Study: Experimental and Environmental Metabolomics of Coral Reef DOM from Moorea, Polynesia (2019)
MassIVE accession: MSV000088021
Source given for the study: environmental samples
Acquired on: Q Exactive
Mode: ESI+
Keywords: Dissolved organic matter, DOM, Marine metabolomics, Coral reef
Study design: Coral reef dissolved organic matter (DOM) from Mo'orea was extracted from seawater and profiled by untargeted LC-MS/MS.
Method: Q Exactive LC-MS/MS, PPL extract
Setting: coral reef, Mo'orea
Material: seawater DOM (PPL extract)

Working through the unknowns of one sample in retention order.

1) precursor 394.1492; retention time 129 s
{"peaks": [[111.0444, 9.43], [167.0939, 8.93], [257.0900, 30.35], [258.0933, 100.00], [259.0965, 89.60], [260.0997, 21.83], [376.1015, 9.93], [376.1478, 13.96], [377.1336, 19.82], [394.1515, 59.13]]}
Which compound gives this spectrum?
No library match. No formula scored well. By mass alone: 111.0444 C6H7O2+.

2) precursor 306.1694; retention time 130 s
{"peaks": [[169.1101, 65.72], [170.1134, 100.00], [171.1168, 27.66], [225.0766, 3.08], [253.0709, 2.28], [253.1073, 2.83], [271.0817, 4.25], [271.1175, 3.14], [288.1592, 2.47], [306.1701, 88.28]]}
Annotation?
Ion formula probably C17H24NO4+. A better scan would help confirm this.

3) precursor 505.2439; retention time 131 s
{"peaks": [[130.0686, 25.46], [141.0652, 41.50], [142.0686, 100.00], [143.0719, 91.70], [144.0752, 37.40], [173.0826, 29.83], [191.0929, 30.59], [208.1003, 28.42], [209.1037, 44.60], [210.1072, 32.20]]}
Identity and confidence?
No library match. No formula scored well. By mass alone: 173.0826 C9H9N4+.

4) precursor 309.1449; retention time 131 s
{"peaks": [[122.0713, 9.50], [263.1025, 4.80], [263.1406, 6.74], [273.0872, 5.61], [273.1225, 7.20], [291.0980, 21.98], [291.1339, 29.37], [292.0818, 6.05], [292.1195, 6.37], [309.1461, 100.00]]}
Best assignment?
The ion is C15H21N2O5+. A better scan would help confirm this.

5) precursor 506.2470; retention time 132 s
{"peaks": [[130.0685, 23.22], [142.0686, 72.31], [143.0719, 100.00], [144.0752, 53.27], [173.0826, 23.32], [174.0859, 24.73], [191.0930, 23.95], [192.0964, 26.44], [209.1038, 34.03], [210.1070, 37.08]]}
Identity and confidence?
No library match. No formula scored well. By mass alone: 173.0826 C9H9N4+.

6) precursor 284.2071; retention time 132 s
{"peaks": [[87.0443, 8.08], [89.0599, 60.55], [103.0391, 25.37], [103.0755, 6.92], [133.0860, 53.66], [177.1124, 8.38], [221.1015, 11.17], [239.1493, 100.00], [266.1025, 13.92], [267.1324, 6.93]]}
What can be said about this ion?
Likely formula C12H26O6 ([M+NH4]+, ion C12H30NO6+). Confidence 0.90.
Peak assignments: m/z 239.1493 C10H23O6+ loss of C2H7N | m/z 133.0860 C6H13O3+ | m/z 103.0755 C5H11O2+ | m/z 103.0391 C4H7O3+ | m/z 89.0599 C4H9O2+ | m/z 87.0443 C4H7O2+

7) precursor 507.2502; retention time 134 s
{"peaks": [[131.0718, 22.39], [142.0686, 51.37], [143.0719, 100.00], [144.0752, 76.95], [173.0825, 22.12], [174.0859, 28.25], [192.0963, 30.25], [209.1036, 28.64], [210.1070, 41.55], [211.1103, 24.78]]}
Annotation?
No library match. No formula scored well. By mass alone: 173.0825 C9H9N4+.

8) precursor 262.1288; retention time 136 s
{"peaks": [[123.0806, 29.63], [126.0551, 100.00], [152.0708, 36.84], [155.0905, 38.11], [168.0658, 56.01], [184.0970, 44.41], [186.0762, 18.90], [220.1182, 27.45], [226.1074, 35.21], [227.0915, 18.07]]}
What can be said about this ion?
Likely formula C11H19NO6 ([M+H]+, ion C11H20NO6+). Confidence 0.85.
Peak assignments: m/z 227.0915 C11H15O5+ loss of H2O + NH3 | m/z 226.1074 C11H16NO4+ loss of 2 H2O | m/z 220.1182 C9H18NO5+ loss of C2H2O | m/z 186.0762 C8H12NO4+ loss of C3H8O2 | m/z 184.0970 C9H14NO3+ loss of C2H6O3 | m/z 168.0658 C8H10NO3+ loss of C3H10O3 | m/z 152.0708 C8H10NO2+ | m/z 126.0551 C6H8NO2+ | m/z 123.0806 C8H11O+

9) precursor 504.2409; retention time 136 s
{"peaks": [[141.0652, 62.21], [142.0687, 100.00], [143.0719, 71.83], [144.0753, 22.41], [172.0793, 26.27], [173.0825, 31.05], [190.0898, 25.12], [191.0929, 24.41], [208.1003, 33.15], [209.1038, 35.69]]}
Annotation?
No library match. No formula scored well. By mass alone: 173.0825 C9H9N4+.

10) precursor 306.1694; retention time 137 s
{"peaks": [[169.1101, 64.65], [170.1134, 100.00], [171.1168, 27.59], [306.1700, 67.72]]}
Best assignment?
Ion formula probably C17H24NO4+. A better scan would help confirm this.

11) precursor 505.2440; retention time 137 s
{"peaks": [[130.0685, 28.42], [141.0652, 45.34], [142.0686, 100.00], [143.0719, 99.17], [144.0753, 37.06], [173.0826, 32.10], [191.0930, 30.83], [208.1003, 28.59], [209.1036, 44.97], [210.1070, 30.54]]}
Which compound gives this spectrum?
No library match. No formula scored well. By mass alone: 173.0826 C9H9N4+.

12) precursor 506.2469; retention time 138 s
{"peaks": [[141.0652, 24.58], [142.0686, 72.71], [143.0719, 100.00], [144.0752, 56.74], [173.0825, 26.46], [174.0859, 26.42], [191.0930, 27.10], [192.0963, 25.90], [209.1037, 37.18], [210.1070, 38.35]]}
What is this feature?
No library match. No formula scored well. By mass alone: 173.0825 C9H9N4+.

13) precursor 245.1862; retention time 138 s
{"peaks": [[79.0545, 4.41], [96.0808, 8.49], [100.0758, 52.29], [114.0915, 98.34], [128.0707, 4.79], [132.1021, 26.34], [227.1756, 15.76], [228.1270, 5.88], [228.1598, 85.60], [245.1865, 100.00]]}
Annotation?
[M+H]+ of C12H24N2O3; a weak lead is N-(6-aminohexanoyl)-6-aminohexanoic acid, NCCCCCC(=O)NCCCCCC(=O)O or something close to it. Confidence 0.51.
Ranked candidates for C12H24N2O3 [M+H]+: N-(6-aminohexanoyl)-6-aminohexanoic acid, NCCCCCC(=O)NCCCCCC(=O)O (37%) | not listed (63%)
Peak assignments: m/z 245.1865 C12H25N2O3+ (precursor) | m/z 228.1598 C12H22NO3+ loss of NH3 | m/z 227.1756 C12H23N2O2+ loss of H2O | m/z 132.1021 C6H14NO2+ | m/z 128.0707 C6H10NO2+ | m/z 114.0915 C6H12NO+ | m/z 100.0758 C5H10NO+ | m/z 96.0808 C6H10N+ | m/z 79.0545 C6H7+

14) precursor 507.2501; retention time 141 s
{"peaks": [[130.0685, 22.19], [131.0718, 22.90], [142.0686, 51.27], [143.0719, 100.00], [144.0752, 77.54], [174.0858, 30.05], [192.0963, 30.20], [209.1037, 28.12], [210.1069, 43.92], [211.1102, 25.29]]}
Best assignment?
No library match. No formula scored well.

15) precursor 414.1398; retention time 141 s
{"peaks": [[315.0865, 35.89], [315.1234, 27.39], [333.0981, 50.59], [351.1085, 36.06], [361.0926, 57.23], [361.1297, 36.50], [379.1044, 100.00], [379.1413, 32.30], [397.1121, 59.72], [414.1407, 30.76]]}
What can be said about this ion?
The ion is C18H24NO10+. Confidence 0.96.
Peak assignments: m/z 414.1407 C18H24NO10+ (precursor) | m/z 397.1121 C18H21O10+ loss of NH3 | m/z 361.0926 C18H17O8+ loss of 2 H2O + NH3 | m/z 351.1085 C17H19O8+ loss of CH5NO2 | m/z 333.0981 C17H17O7+ loss of CH7NO3 | m/z 315.0865 C17H15O6+ loss of CH9NO4

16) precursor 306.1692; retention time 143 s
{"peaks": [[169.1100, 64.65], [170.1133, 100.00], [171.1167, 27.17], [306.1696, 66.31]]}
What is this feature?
Ion formula probably C17H24NO4+. A better scan would help confirm this.

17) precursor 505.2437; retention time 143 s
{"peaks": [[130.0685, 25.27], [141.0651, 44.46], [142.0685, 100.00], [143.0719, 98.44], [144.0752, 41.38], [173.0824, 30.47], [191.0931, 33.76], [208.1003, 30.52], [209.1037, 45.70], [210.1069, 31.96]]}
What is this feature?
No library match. No formula scored well. By mass alone: 173.0824 C9H9N4+.

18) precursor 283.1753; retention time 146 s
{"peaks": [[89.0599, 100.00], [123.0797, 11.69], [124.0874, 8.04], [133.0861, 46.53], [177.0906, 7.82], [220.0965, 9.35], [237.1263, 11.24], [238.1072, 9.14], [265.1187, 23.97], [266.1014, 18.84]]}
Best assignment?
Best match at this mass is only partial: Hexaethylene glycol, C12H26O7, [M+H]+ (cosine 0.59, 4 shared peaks). Formula candidates: C12H27O7+ 0.08. By mass alone: 133.0861 C6H13O3+, 124.0874 C6H10N3+, 89.0599 C4H9O2+. Possible markers: 133.0861 (polyethylene glycol unit), 89.0599 (polyethylene glycol unit).

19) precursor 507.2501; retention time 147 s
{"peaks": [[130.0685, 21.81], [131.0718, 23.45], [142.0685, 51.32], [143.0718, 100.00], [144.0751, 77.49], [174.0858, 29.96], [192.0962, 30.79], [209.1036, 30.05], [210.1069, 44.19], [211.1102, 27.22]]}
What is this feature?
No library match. No formula scored well.

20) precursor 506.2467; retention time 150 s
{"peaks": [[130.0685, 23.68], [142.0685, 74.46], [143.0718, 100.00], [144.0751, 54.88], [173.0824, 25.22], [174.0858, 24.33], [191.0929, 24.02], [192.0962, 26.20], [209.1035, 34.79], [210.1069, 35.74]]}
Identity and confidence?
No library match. No formula scored well. By mass alone: 173.0824 C9H9N4+.

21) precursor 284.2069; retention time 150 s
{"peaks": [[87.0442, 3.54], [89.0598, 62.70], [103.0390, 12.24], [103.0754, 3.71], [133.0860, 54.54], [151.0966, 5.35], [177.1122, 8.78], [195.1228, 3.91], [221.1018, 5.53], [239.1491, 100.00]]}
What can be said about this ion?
Tentatively 3,6,9,12,15-Pentaoxaheptadecan-1-ol, CCOCCOCCOCCOCCOCCO (C12H26O6, [M+NH4]+). Class: Organooxygen compounds. Confidence 0.53.
Ranked candidates for C12H26O6 [M+NH4]+: 3,6,9,12,15-Pentaoxaheptadecan-1-ol, CCOCCOCCOCCOCCOCCO (53%) | not listed (47%)
Peak assignments: m/z 239.1491 C10H23O6+ loss of C2H7N | m/z 151.0966 C6H15O4+ | m/z 133.0860 C6H13O3+ | m/z 103.0390 C4H7O3+ | m/z 89.0598 C4H9O2+

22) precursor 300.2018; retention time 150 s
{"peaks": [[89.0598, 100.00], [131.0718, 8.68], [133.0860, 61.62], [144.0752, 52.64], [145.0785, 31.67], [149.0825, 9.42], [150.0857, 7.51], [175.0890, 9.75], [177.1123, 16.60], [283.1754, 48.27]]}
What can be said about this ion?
[M+NH4]+ of C12H26O7, probably Hexaethylene glycol, OCCOCCOCCOCCOCCOCCO. Class: Organooxygen compounds. A better scan would help confirm this. Confidence 0.85.
Ranked candidates for C12H26O7 [M+NH4]+: Hexaethylene glycol, OCCOCCOCCOCCOCCOCCO (85%) | not listed (15%)
Peak assignments: m/z 283.1754 C12H27O7+ loss of NH3 | m/z 133.0860 C6H13O3+ (piece *CCOCCOCCO) | m/z 89.0598 C4H9O2+ (piece *CCOCCO)

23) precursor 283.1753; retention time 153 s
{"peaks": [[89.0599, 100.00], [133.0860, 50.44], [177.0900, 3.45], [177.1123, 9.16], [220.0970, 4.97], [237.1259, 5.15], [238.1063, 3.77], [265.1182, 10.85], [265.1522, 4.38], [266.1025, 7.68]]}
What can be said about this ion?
[M+H]+ of C12H26O7, probably Hexaethylene glycol, OCCOCCOCCOCCOCCOCCO. Class: Organooxygen compounds. Confidence 0.81.
Ranked candidates for C12H26O7 [M+H]+: Hexaethylene glycol, OCCOCCOCCOCCOCCOCCO (81%) | not listed (19%)
Peak assignments: m/z 177.1123 C8H17O4+ (piece *CCOCCOCCOCCO) | m/z 133.0860 C6H13O3+ (piece *CCOCCOCCO) | m/z 89.0599 C4H9O2+ (piece *CCOCCO)

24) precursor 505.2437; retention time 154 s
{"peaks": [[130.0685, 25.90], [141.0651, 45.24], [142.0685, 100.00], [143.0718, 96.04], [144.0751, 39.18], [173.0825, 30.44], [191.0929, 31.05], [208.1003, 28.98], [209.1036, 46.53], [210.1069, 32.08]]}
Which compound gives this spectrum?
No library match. No formula scored well. By mass alone: 173.0825 C9H9N4+.

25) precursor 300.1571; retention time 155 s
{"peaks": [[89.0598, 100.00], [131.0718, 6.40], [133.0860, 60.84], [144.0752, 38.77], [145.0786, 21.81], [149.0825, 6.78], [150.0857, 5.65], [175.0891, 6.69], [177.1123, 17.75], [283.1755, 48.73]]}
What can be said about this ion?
Ion formula probably C16H23NNaO3+. This ion alone may not settle the call. Confidence 0.70.

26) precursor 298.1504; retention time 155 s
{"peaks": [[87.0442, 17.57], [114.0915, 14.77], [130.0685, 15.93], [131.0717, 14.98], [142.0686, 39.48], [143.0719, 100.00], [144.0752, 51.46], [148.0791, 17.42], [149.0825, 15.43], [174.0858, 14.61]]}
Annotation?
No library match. No formula scored well. By mass alone: 149.0825 C7H9N4+, 114.0915 C6H12NO+, 87.0442 C4H7O2+.

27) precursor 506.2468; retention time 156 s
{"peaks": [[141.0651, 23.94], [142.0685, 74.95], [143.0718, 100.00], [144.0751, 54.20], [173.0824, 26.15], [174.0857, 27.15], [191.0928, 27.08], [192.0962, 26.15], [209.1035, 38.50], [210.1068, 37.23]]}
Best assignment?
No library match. No formula scored well. By mass alone: 173.0824 C9H9N4+.

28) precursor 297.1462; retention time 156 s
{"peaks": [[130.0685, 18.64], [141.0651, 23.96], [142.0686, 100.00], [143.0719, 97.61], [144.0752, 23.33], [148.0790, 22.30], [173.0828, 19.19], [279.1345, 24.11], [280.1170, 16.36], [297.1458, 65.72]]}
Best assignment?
Ion formula probably C17H22NaO3+. This ion alone may not settle the call. Some main peaks are unassigned, so the spectrum may be mixed.

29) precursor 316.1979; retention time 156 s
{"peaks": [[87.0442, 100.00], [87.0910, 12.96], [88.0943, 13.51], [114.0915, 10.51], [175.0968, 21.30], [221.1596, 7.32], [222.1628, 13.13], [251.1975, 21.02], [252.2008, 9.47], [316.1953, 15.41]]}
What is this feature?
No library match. No formula scored well. By mass alone: 114.0915 C6H12NO+, 87.0442 C4H7O2+.

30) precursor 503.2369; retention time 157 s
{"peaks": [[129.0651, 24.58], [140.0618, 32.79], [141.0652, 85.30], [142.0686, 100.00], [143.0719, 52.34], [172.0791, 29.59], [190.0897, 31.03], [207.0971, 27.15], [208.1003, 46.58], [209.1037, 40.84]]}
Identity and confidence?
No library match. No formula scored well.

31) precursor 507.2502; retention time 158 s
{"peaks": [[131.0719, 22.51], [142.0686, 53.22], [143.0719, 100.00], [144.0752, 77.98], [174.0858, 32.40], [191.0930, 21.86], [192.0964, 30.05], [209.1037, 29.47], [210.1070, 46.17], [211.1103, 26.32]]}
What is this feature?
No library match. No formula scored well.

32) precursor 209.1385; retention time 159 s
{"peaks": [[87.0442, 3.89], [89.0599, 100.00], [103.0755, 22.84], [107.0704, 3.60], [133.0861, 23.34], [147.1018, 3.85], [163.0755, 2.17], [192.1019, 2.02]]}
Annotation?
[M+H]+ of C9H20O5, probably COCCOCCOCCOCCO. Class: Organooxygen compounds. Confidence 0.80.
Ranked candidates for C9H20O5 [M+H]+: COCCOCCOCCOCCO (80%) | not listed (20%)
Peak assignments: m/z 133.0861 C6H13O3+ loss of C3H8O2 | m/z 103.0755 C5H11O2+ (piece *CCOCCOC) | m/z 89.0599 C4H9O2+

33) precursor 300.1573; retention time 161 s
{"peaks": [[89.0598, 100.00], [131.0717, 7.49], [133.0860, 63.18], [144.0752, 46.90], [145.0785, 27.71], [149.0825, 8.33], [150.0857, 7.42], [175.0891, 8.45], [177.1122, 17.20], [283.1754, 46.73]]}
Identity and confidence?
Ion formula probably C16H23NNaO3+. This ion alone may not settle the call. Confidence 0.57.

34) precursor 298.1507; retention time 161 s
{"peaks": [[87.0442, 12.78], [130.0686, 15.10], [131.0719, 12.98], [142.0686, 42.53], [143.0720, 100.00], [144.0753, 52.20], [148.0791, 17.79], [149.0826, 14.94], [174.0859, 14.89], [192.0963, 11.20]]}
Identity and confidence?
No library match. No formula scored well. By mass alone: 149.0826 C7H9N4+, 87.0442 C4H7O2+.
